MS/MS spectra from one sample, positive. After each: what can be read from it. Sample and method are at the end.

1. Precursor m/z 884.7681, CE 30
strong (>30%): 67.0547 [C5H7+] 69.0704 [C5H9+] 81.0703 [C6H9+] 83.0858 [C6H11+] 95.0858 [C7H11+] 109.1012 [C8H13+] 121.1010 [C9H13+] 135.1165 [C10H15+] 302.7801 302.8020
Best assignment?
Tentative composition C56H102NO6+. RT = 1176 s

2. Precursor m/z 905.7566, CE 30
strong (>30%): 67.0548 [C5H7+] 81.0703 [C6H9+] 83.0859 [C6H11+] 95.0858 [C7H11+] 121.1013 [C9H13+] 135.1168 [C10H15+] 201.1631 302.7954 313.2516 341.2832
Identity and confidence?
Tentative composition C59H101O6+. Class: Glycerolipids. A better scan would help confirm this. (p = 0.89). RT = 1177 s

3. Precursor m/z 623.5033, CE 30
strong (>30%): 67.0547 [C5H7+] 69.0704 [C5H9+] 81.0703 [C6H9+] 91.0545 [C7H7+] 93.0702 [C7H9+] 95.0857 [C7H11+] 121.1012 [C9H13+] 131.0854 [C10H11+] 135.1167 [C10H15+] 302.7857
What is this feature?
Tentative composition C41H67O4+. RT = 1177 s

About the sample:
Mass spectrometer: Thermo Q Exactive HF-X Orbitrap
Sample metadata: method: data-dependent MS2, positive mode; run type: pooled QC; chromatography: Reversed phase; Thermo Accucore C30 (150 x 2.1mm,2.6um); material: Hep3B Cells
Title: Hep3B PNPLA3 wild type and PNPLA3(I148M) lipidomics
